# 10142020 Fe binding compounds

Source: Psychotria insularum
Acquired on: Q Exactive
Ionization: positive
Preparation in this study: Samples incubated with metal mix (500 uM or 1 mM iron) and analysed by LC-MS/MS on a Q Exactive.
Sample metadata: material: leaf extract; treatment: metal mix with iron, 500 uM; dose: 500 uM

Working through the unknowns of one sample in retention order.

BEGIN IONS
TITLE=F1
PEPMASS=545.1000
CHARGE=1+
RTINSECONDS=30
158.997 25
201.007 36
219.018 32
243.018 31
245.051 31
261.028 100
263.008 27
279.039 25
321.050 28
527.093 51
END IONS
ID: Neutral losses: H2O to 527.093. Candidate ion formulas, none certain: C28H21N2O8S+, score 0.08. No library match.

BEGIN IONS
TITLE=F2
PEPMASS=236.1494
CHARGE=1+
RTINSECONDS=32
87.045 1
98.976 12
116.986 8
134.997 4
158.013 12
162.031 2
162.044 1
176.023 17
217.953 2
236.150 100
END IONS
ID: Small ions: 87.045 C4H7O2+. No formula scored well. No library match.

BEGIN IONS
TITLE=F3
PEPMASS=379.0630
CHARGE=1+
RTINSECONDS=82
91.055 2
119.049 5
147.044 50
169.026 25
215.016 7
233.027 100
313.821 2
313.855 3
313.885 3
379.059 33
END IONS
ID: Tentatively Coumaroyl + C6H9O8, O=C(C=Cc1ccc(O)cc1)OC(C(=O)O)C(O)C(O)C(O)C(=O)O (C15H16O10, [M+Na]+). Confidence 0.66.
Ranked candidates for C15H16O10 [M+Na]+: Coumaroyl + C6H9O8, O=C(C=Cc1ccc(O)cc1)OC(C(=O)O)C(O)C(O)C(O)C(=O)O (66%); something else (34%)
Annotated peaks: m/z 119.049 C8H7O+; m/z 147.044 C9H7O2+; m/z 169.026 C9H6NaO2+; m/z 215.016 C6H8NaO7+; m/z 233.027 C6H10NaO8+

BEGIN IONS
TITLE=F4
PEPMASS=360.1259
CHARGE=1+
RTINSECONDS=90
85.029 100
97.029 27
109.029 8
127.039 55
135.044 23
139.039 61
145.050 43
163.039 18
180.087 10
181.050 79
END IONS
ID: Small ions: 109.029 C6H5O2+, 97.029 C5H5O2+, 85.029 C4H5O2+. Candidate ion formulas, none certain: C19H22NO4S+, score 0.34; C13H23NNaO9+, score 0.11. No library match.

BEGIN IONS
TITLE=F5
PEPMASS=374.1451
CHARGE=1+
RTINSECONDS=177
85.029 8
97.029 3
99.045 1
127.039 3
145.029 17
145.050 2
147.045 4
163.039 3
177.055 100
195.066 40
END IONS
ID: Tentatively COc1cc(C=CC(=O)O)ccc1OC1OC(CO)C(O)C(O)C1O or a related isomer (C16H20O9, [M+NH4]+). Confidence 0.61.
Ranked candidates for C16H20O9 [M+NH4]+: COc1cc(C=CC(=O)O)ccc1OC1OC(CO)C(O)C(O)C1O (61%); Feruloyl Hexoside, COc1cc(C=CC(=O)OC2OC(CO)C(O)C(O)C2O)ccc1O (12%); something else (27%)
Annotated peaks: m/z 85.029 C4H5O2+; m/z 145.029 C9H5O2+; m/z 147.045 C9H7O2+; m/z 177.055 C10H9O3+; m/z 195.066 C10H11O4+

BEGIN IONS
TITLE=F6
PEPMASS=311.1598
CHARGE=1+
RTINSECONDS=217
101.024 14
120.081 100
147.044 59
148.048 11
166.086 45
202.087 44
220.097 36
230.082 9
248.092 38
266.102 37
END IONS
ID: Neutral losses: C2H7N to 266.102, C3H9NO2 to 220.097. Candidate ion formulas, none certain: C15H23N2O5+, score 0.75. If right, neutral C15H22N2O5, [M+H]+. Assuming C15H23N2O5+: fragment formulas: 266.102 C13H16NO5+, 248.092 C13H14NO4+, 230.082 C13H12NO3+, 220.097 C12H14NO3+, 202.087 C12H12NO2+, 166.086 C9H12NO2+, 147.044 C9H7O2+, 120.081 C8H10N+, 101.024 C4H5O3+. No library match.

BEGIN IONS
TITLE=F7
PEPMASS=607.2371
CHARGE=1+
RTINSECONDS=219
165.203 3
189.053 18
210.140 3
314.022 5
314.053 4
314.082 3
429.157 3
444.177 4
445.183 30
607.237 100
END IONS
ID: Tentatively COc1cc(CC(CO)C(CO)Cc2cc(OC)c(OC3OC(CO)C(O)C(O)C3O)c(OC)c2)cc(OC)c1O or a related isomer (C28H40O13, [M+Na]+). Confidence 0.50.
Ranked candidates for C28H40O13 [M+Na]+: COc1cc(CC(CO)C(CO)Cc2cc(OC)c(OC3OC(CO)C(O)C(O)C3O)c(OC)c2)cc(OC)c1O (41%); COc1cc(CC(CO)C(COC2OC(CO)C(O)C(O)C2O)Cc2cc(OC)c(O)c(OC)c2)cc(OC)c1O (18%); COCC(Cc1cc(OC)c(O)c(OC)c1)C(COC1OC(CO)C(O)C(O)C1O)Cc1cc(O)c(O)c(OC)c1 (3%); something else (38%)
Annotated peaks: m/z 189.053 C9H10NaO3+; m/z 444.177 C22H29NaO8+•; m/z 445.183 C22H30NaO8+; m/z 607.237 precursor

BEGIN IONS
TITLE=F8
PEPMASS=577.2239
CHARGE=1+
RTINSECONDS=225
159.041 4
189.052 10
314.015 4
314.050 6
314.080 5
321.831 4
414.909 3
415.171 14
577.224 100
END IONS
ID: Composition C27H38NaO12+; not identified further. Another ion of the same compound would help confirm this.
